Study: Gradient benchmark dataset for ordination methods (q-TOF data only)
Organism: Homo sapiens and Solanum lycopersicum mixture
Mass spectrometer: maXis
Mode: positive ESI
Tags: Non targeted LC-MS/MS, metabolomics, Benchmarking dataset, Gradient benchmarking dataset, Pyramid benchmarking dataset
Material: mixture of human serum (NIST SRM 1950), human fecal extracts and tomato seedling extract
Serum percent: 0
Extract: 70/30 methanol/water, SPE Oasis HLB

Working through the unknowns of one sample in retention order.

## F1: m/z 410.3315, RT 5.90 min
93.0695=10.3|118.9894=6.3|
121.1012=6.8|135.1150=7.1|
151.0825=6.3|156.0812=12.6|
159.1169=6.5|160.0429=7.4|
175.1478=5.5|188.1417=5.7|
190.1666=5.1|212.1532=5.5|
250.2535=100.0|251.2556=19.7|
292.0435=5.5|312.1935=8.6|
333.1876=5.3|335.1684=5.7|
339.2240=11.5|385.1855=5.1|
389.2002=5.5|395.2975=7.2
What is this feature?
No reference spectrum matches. No confident formula. Low-mass fragments fit 159.1169 C12H15+, 156.0812 C11H10N+, 121.1012 C9H13+, 93.0695 C7H9+.

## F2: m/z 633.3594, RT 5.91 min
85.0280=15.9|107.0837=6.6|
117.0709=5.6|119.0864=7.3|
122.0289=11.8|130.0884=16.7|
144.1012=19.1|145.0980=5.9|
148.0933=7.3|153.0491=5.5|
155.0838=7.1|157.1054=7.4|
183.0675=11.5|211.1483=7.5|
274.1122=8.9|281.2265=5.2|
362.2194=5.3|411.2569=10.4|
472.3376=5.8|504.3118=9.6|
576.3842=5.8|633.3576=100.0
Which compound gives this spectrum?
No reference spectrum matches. No confident formula. Low-mass fragments fit 119.0864 C9H11+, 85.0280 C4H5O2+.

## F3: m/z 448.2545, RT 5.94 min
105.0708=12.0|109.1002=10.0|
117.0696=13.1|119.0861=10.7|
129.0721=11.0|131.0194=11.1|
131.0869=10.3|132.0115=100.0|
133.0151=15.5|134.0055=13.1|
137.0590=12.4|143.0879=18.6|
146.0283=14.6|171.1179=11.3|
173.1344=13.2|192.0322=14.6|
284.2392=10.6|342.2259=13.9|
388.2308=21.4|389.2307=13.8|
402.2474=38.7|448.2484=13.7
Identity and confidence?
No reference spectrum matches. No confident formula. Mass differences fit CH2O2 to 402.2474, C2H4O2 to 388.2308. Low-mass fragments fit 119.0861 C9H11+, 117.0696 C9H9+.

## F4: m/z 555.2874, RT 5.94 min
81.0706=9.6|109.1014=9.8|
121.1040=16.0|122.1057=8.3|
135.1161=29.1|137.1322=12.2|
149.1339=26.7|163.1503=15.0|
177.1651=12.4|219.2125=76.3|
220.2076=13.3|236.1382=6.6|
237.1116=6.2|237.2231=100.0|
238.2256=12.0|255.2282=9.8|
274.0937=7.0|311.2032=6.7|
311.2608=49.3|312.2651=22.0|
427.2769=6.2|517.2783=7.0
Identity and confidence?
Ion formula probably C25H47O11S+. A better scan would help confirm this.

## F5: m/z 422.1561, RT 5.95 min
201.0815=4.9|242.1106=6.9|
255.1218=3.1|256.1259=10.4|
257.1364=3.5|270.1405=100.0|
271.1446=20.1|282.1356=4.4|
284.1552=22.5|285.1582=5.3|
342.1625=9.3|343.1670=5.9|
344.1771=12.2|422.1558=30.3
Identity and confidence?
Tentatively CC(C)c1nc(N(C)S(C)(=O)=O)nc(-c2ccc(F)cc2)c1C=CC1OCCO1 or a related isomer (C20H24FN3O4S, [M+H]+).
Fragment ions: 422.1558 C20H25FN3O4S+ precursor | 344.1771 C19H23FN3O2+ | 343.1670 C19H23N2O4+ | 284.1552 C17H19FN3+ | 270.1405 C16H17FN3+ | 201.0815 C12H10FN2+

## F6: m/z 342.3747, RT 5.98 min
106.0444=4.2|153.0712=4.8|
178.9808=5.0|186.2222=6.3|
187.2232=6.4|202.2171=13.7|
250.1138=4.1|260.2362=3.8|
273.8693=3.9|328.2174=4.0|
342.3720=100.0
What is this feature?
Ion formula probably C22H48NO+.

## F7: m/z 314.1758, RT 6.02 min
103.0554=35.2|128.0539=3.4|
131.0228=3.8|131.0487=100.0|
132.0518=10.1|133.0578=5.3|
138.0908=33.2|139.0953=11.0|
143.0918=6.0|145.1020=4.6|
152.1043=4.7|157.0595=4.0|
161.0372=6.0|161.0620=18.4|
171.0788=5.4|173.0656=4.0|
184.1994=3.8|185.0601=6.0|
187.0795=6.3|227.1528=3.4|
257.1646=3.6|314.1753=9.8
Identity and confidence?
Ion formula probably C19H24NO3+. A better scan would help confirm this.
Fragment ions: 314.1753 C19H24NO3+ precursor | 185.0601 C12H9O2+ | 145.1020 C11H13+ | 138.0908 C8H12NO+ | 131.0487 C9H7O+

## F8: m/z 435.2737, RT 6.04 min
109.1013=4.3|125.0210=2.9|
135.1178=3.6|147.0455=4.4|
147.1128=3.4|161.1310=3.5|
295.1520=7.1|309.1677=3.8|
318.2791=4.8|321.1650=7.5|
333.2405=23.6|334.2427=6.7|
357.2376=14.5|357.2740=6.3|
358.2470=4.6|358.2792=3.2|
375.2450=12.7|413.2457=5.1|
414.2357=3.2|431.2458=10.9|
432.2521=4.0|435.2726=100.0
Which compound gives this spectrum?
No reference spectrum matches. No confident formula. Low-mass fragments fit 147.1128 C6H15N2O2+, 109.1013 C8H13+.

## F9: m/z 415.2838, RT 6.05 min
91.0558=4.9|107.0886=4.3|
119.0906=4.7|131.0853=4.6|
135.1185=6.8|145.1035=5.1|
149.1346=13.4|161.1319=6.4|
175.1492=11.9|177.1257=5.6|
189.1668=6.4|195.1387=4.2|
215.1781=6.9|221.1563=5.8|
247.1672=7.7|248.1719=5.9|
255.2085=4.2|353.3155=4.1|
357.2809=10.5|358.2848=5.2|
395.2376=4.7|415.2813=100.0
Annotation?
Ion formula C24H40NaO4+; adduct and structure open.

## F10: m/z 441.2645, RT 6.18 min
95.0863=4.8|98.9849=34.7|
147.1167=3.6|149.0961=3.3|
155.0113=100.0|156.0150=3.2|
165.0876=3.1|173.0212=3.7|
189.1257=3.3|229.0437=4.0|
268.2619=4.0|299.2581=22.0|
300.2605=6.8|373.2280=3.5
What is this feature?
Ion formula probably C20H42O8P+. A better scan would help confirm this.
Fragment ions: 299.2581 C18H35O3+ | 155.0113 C3H8O5P+ | 98.9849 H4O4P+ | 95.0863 C7H11+
Structure candidates for C20H41O8P [M+H]+, most likely first: CCCCCCCCCCCCCC(=O)OCC(O)COP(=O)(O)OCC(C)O (0.14) | CCCCCCCCCCCCCCCC(=O)OC(COCO)COP(=O)(O)O (0.08) | [(2R)-2-hydroperoxy-3-phosphonooxypropyl] heptadecanoate, CCCCCCCCCCCCCCCCC(=O)OCC(COP(=O)(O)O)OO (0.08) | none of these (0.70)

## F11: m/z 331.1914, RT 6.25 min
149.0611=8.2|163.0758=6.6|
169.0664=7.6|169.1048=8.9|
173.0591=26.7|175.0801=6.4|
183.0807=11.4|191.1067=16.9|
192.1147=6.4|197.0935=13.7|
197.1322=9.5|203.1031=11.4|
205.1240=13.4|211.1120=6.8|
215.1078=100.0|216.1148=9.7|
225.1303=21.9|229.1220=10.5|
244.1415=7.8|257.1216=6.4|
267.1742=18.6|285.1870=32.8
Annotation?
Tentatively Carnosol, CC(C)c1cc2c(c(O)c1O)C13CCCC(C)(C)C1CC2OC3=O (C20H26O4, [M+H]+).
Fragment ions: 267.1742 C19H23O+ | 229.1220 C15H17O2+ | 215.1078 C14H15O2+ | 211.1120 C15H15O+ | 197.1322 C15H17+ | 191.1067 C12H15O2+ | 183.0807 C13H11O+ | 173.0591 C11H9O2+ | 163.0758 C10H11O2+
Structure candidates for C20H26O4 [M+H]+, most likely first: Carnosol, CC(C)c1cc2c(c(O)c1O)C13CCCC(C)(C)C1CC2OC3=O (0.62) | CC(C)c1cc2c(c(O)c1O)C1C3CCC(C)(C)C1CC2OC3=O (0.05) | CC(C)c1cc(O)c2c(c1O)C1CC3C(C)(C)CCCC23C(=O)O1 (0.04) | CC(C)C1=CC(=O)C2=C(CCC3C(C)(C)CCCC23C(=O)O)C1=O (0.03) | none of these (0.26)

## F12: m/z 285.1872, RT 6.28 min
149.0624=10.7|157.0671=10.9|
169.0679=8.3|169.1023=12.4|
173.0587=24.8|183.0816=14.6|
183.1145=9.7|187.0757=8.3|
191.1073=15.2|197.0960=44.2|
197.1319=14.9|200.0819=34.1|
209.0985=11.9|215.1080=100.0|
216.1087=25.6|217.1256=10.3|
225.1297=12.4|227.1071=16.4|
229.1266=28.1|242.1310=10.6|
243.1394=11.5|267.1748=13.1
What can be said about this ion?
Ion formula C19H25O2+; adduct and structure open. Possibly formed in the source.

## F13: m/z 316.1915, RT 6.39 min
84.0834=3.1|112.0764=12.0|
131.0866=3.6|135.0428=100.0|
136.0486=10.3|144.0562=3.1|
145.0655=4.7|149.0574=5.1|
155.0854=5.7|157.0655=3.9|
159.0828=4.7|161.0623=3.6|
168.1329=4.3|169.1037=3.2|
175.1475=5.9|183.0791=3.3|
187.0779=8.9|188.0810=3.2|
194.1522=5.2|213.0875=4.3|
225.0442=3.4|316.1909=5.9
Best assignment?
Ion formula C19H26NO3+; adduct and structure open. A better scan would help confirm this.

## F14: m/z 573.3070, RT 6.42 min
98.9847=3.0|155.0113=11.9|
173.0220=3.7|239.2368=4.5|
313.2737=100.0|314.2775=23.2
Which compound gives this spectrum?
Probably LPI 16:0, C25H49O12P, as [M+H]+.
Fragment ions: 313.2737 C19H37O3+ | 239.2368 C16H31O+ | 155.0113 C3H8O5P+

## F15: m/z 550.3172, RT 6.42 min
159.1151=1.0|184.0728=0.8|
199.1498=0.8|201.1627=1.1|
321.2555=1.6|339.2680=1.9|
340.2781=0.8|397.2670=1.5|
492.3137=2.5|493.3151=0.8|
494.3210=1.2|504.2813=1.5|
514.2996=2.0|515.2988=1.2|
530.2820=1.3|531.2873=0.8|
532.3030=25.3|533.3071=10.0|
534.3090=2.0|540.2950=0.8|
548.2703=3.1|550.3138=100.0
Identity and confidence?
C31H45NNaO6+; most likely C31H45NO6 as [M+Na]+. No structure assigned. Class: Steroids and steroid derivatives. A better scan would help confirm this.
Fragment ions: 550.3138 C31H45NNaO6+ precursor | 532.3030 C31H43NNaO5+ | 339.2680 C24H35O+
Structure candidates for C31H45NO6 [M+Na]+, most likely first: CC(CCC(=O)Nc1ccc(O)c(C(=O)O)c1)C1CCC2C3C(O)CC4CC(O)CCC4(C)C3CCC12C (0.10) | CC(CCC(=O)Nc1ccc(O)c(C(=O)O)c1)C1CCC2C3CCC4CC(O)CCC4(C)C3CC(O)C12C (in silico) (0.10) | CC(CCC(=O)c1ccc(O)c(C(=O)O)c1N)C1CCC2C3C(O)CC4CC(O)CCC4(C)C3CCC12C (0.03) | none of these (0.77)

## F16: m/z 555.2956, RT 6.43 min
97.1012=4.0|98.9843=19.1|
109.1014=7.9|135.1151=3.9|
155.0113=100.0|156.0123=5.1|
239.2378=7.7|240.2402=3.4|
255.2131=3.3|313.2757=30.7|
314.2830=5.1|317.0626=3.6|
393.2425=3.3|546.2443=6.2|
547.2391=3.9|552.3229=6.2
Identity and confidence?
Probably LPI 16:0, C25H49O12P, as [M+H-H2O]+.
Fragment ions: 239.2378 C16H31O+ | 155.0113 C3H8O5P+ | 109.1014 C8H13+ | 98.9843 H4O4P+ | 97.1012 C7H13+

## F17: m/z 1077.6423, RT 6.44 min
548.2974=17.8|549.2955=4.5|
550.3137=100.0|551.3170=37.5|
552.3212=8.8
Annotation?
Ion formula probably C62H90N2NaO12+. Some main peaks are unassigned, so the spectrum may be mixed.

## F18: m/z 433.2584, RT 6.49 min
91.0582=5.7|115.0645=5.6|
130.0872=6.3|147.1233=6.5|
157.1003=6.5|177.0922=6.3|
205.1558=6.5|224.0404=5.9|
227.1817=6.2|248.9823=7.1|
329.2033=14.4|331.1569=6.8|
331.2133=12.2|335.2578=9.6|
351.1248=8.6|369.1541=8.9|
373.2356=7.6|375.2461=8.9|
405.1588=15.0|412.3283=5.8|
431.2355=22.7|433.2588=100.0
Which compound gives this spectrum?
Ion formula probably C23H38NaO6+.

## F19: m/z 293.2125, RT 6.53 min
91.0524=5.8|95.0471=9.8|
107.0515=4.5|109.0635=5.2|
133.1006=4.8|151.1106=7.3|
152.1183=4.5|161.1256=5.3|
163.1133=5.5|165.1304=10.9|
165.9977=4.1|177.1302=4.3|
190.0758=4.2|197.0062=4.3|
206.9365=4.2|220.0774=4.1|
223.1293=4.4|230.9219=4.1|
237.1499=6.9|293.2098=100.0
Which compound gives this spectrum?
Ion formula probably C18H29O3+. This spectrum alone may not be enough to confirm it.

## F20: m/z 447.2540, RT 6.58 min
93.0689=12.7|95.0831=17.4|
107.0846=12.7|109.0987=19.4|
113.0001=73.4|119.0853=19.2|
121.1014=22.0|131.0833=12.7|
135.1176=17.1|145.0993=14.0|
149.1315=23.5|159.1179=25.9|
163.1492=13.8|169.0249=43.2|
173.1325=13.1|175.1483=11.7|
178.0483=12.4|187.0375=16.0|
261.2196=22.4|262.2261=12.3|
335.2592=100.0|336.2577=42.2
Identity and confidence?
C22H40O7P+; most likely C22H39O7P as [M+H]+. No structure assigned. A better scan would help confirm this.
Fragment ions: 335.2592 C21H35O3+ | 187.0375 C4H12O6P+ | 175.1483 C13H19+ | 173.1325 C13H17+ | 163.1492 C12H19+ | 159.1179 C12H15+ | 135.1176 C10H15+ | 121.1014 C9H13+ | 119.0853 C9H11+ | 113.0001 CH6O4P+ | 107.0846 C8H11+
Structure candidates for C22H39O7P [M+H]+, most likely first: CCC=CCC=CCC=CCCCCCCCC(=O)OCC(O)COP(=O)(O)OC (in silico) (0.16) | none of these (0.84)

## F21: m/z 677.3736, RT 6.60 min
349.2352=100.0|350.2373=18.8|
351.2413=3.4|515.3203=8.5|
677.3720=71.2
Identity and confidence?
Ion formula probably C31H58NaO14+.
Fragment ions: 677.3720 C31H58NaO14+ precursor | 515.3203 C25H48NaO9+ | 349.2352 C19H34NaO4+

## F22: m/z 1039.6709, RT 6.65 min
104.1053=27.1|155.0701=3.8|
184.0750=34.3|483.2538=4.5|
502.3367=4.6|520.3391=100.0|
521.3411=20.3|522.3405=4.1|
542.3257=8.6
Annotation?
Ion formula probably C52H101N2O14P2+. Some main peaks are unassigned, so the spectrum may be mixed.
